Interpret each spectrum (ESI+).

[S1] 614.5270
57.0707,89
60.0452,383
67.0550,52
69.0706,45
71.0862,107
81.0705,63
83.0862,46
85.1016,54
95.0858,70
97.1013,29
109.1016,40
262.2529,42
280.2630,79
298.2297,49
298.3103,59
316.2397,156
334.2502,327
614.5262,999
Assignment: By mass alone: 109.1016 C8H13+, 97.1013 C7H13+, 95.0858 C7H11+, 85.1016 C6H13+, 83.0862 C6H11+, 81.0705 C6H9+, 71.0862 C5H11+, 69.0706 C5H9+. No confident formula. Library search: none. RT 16.9 min.

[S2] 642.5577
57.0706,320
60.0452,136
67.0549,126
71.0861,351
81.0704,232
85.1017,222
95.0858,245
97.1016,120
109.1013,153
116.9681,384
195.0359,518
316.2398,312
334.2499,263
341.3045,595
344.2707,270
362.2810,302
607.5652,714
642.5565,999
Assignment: By mass alone: 109.1013 C8H13+, 97.1016 C7H13+, 95.0858 C7H11+, 85.1017 C6H13+, 81.0704 C6H9+, 71.0861 C5H11+, 67.0549 C5H7+. No confident formula. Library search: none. RT 16.9 min.

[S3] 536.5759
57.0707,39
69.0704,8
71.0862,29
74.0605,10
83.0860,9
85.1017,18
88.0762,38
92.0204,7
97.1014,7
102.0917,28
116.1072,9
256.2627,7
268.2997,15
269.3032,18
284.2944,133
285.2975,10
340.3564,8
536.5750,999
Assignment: Likely formula C36H73NO ([M+H]+, ion C36H74NO+). Likely class: Fatty Acyls. Confidence 0.97. RT 16.9 min.
Chance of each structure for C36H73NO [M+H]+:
N-octadecyloctadecanamide, CCCCCCCCCCCCCCCCCCNC(=O)CCCCCCCCCCCCCCCCC, p=43%
CCCCCCCCCCCCCCCCCCNC(=O)CCCCCCCCCCCCCCC(C)C (in silico), p=6%
none of these, p=51%
Peaks:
57.0707 C4H9+
69.0704 C5H9+
71.0862 C5H11+
74.0605 C3H8NO+
83.0860 C6H11+
85.1017 C6H13+
88.0762 C4H10NO+
97.1014 C7H13+
102.0917 C5H12NO+
116.1072 C6H14NO+
268.2997 C18H38N+
536.5750 C36H74NO+ (precursor)

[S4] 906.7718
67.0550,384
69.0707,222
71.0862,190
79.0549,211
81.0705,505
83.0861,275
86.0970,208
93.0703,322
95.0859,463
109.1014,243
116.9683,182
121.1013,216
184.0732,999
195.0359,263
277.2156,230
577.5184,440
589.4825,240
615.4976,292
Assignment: By mass alone: 121.1013 C9H13+, 109.1014 C8H13+, 95.0859 C7H11+, 93.0703 C7H9+, 86.0970 C5H12N+, 83.0861 C6H11+, 81.0705 C6H9+, 79.0549 C6H7+, 71.0862 C5H11+. No confident formula. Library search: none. RT 16.9 min.

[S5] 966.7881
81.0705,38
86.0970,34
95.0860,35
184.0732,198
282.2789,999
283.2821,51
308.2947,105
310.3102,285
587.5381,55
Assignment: Ion formula probably C57H109NO8P+. Confidence 0.69. RT 17.0 min.
Chance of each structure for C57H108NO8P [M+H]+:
CCCCC=CCCCCCCCCCCCCOCC(COP(=O)(O)OCCNC(=O)CCCCCCCCCCCCCCC)OC(=O)CCCCCCCC=CC=CCCCCCC, p=16%
none of these, p=84%
Peaks:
184.0732 C5H15NO4P+
282.2789 C18H36NO+
308.2947 C20H38NO+
310.3102 C20H40NO+

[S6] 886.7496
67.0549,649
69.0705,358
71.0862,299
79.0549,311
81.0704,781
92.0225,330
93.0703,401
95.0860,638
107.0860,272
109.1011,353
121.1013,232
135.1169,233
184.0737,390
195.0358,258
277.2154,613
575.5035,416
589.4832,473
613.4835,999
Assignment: By mass alone: 135.1169 C10H15+, 121.1013 C9H13+, 109.1011 C8H13+, 107.0860 C8H11+, 95.0860 C7H11+, 93.0703 C7H9+, 81.0704 C6H9+, 79.0549 C6H7+, 71.0862 C5H11+, 69.0705 C5H9+, 67.0549 C5H7+. No confident formula. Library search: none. RT 17.0 min.

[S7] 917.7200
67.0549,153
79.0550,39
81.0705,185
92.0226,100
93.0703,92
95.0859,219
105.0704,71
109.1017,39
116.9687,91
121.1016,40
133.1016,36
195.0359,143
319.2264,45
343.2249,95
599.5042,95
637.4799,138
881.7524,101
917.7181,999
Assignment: Ion formula probably C57H98NaO7+. RT 17.0 min.
Peaks:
67.0549 C5H7+
79.0550 C6H7+
81.0705 C6H9+
93.0703 C7H9+
95.0859 C7H11+
105.0704 C8H9+
109.1017 C8H13+
121.1016 C9H13+
133.1016 C10H13+
343.2249 C20H32NaO3+
637.4799 C39H66NaO5+
917.7181 C57H98NaO7+ (precursor)

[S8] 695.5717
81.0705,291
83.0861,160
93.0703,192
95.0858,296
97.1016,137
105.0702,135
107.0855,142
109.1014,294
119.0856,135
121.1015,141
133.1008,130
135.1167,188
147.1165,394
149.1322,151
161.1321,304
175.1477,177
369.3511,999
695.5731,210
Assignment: By mass alone: 135.1167 C10H15+, 121.1015 C9H13+, 119.0856 C9H11+, 109.1014 C8H13+, 107.0855 C8H11+, 105.0702 C8H9+, 97.1016 C7H13+, 95.0858 C7H11+, 93.0703 C7H9+, 83.0861 C6H11+, 81.0705 C6H9+. No confident formula. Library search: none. RT 17.0 min.

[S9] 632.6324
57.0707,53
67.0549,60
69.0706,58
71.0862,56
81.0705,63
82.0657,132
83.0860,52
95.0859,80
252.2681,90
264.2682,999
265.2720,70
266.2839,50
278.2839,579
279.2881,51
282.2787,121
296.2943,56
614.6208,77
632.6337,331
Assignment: Composition C42H82NO2+; not identified further. RT 17.0 min.

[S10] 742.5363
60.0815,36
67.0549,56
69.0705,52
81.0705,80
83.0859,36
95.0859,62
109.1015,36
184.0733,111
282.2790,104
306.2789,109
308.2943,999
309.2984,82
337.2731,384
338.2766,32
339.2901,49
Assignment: Ion formula probably C41H77NO8P+. RT 17.0 min.

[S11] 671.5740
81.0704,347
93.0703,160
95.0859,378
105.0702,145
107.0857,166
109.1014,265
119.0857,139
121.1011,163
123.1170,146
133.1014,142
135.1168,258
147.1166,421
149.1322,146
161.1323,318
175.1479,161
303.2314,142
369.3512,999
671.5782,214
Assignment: Ion formula probably C47H75O2+. Confidence 0.46. RT 17.0 min.
Peaks:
81.0704 C6H9+
93.0703 C7H9+
95.0859 C7H11+
105.0702 C8H9+
107.0857 C8H11+
109.1014 C8H13+
119.0857 C9H11+
121.1011 C9H13+
123.1170 C9H15+
133.1014 C10H13+
135.1168 C10H15+
147.1166 C11H15+
149.1322 C11H17+
161.1323 C12H17+
175.1479 C13H19+
671.5782 C47H75O2+ (precursor)

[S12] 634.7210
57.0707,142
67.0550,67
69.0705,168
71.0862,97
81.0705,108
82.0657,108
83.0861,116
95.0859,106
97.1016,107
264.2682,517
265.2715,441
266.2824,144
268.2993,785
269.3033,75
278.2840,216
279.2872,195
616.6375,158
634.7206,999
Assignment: By mass alone: 97.1016 C7H13+, 95.0859 C7H11+, 83.0861 C6H11+, 82.0657 C5H8N+, 81.0705 C6H9+, 71.0862 C5H11+, 69.0705 C5H9+. No confident formula. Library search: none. RT 17.0 min.

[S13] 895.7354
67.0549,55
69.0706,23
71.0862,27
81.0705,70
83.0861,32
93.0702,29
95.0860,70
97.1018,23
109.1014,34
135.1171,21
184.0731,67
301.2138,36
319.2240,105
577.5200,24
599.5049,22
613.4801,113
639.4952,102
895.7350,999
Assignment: By mass alone: 135.1171 C10H15+, 109.1014 C8H13+, 97.1018 C7H13+, 95.0860 C7H11+, 93.0702 C7H9+, 83.0861 C6H11+, 81.0705 C6H9+, 71.0862 C5H11+, 69.0706 C5H9+, 67.0549 C5H7+. No confident formula. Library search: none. RT 17.0 min.

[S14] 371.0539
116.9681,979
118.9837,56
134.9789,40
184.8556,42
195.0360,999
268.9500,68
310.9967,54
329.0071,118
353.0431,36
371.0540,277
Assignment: Reads as metal adduct ion. Confidence 0.78. RT 17.0 min.

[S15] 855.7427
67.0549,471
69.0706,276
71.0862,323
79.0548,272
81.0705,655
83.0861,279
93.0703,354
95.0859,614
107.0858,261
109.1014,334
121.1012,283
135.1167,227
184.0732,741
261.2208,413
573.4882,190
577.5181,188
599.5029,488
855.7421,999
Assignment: By mass alone: 135.1167 C10H15+, 121.1012 C9H13+, 109.1014 C8H13+, 107.0858 C8H11+, 95.0859 C7H11+, 93.0703 C7H9+, 83.0861 C6H11+, 81.0705 C6H9+, 79.0548 C6H7+, 71.0862 C5H11+, 69.0706 C5H9+. No confident formula. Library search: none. RT 17.1 min.

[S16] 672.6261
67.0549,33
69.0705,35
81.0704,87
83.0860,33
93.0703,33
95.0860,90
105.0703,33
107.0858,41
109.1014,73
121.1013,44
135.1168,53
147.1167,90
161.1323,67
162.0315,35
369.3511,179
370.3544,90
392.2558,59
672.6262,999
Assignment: By mass alone: 135.1168 C10H15+, 121.1013 C9H13+, 109.1014 C8H13+, 107.0858 C8H11+, 105.0703 C8H9+, 95.0860 C7H11+, 93.0703 C7H9+, 83.0860 C6H11+, 81.0704 C6H9+, 69.0705 C5H9+. No confident formula. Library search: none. RT 17.1 min.

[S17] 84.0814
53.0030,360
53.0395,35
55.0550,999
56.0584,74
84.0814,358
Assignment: Ion formula probably C5H10N+. Confidence 0.85. RT 17.1 min.
Peaks:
55.0550 C4H7+ (CH3N lost)
84.0814 C5H10N+ (precursor)

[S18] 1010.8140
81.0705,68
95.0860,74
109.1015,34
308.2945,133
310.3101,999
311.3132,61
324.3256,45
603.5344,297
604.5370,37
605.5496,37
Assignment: Ion formula probably C59H113NO9P+. RT 17.1 min.

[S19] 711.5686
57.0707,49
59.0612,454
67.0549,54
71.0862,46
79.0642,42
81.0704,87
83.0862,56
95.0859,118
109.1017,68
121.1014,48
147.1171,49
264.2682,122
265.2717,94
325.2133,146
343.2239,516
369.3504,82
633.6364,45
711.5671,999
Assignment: Composition C47H76NaO3+; not identified further. Another ion of the same compound would help confirm this. RT 17.1 min.

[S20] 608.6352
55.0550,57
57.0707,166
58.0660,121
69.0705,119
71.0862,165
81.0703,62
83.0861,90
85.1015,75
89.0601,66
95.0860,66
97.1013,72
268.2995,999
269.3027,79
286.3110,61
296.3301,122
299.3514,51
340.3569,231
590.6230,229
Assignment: Likely formula C40H81NO2 ([M+H]+, ion C40H82NO2+). RT 17.1 min.

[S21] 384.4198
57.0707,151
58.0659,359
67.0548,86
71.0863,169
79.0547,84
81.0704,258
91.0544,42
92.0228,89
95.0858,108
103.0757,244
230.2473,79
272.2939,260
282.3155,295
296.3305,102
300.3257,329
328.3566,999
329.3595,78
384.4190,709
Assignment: Composition C25H54NO+; not identified further. RT 17.1 min.

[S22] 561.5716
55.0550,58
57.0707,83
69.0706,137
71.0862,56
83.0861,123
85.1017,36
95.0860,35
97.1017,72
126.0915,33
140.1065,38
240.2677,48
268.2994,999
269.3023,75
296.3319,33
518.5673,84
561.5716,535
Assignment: Ion formula probably C37H73N2O+. RT 17.1 min.

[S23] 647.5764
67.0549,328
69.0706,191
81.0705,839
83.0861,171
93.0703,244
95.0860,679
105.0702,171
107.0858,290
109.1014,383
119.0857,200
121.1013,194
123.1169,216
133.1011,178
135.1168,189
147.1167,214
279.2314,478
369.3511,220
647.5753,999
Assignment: A weak lead: CE 18:3, C45H74O2, [M+H]+. Confidence 0.58. RT 17.1 min.
Peaks:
67.0549 C5H7+
69.0706 C5H9+
81.0705 C6H9+
83.0861 C6H11+
93.0703 C7H9+
95.0860 C7H11+
105.0702 C8H9+
107.0858 C8H11+
109.1014 C8H13+
119.0857 C9H11+
121.1013 C9H13+
123.1169 C9H15+
133.1011 C10H13+
135.1168 C10H15+
147.1167 C11H15+
647.5753 C45H75O2+ (precursor)

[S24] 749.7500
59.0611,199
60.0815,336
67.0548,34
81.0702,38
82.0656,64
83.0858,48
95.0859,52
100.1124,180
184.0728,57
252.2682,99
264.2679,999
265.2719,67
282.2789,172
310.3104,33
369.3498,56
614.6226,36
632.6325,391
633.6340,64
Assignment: Ion formula probably C48H97N2O3+. RT 17.1 min.

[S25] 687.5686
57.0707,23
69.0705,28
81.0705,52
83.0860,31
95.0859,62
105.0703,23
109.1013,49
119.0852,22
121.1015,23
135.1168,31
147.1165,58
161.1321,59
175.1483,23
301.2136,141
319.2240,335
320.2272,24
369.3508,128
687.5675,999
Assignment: Ion formula probably C45H76NaO3+. Confidence 0.57. RT 17.1 min.
Peaks:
57.0707 C4H9+
69.0705 C5H9+
81.0705 C6H9+
83.0860 C6H11+
95.0859 C7H11+
105.0703 C8H9+
109.1013 C8H13+
119.0852 C9H11+
121.1015 C9H13+
135.1168 C10H15+
147.1165 C11H15+
161.1321 C12H17+
175.1483 C13H19+
301.2136 C18H30NaO2+
687.5675 C45H76NaO3+ (precursor)

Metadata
Source: Homo sapiens
Instrument: Q-Exactive MS
Study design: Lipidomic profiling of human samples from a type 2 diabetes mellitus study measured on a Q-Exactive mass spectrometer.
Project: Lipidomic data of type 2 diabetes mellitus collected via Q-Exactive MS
Keywords: metabolomics
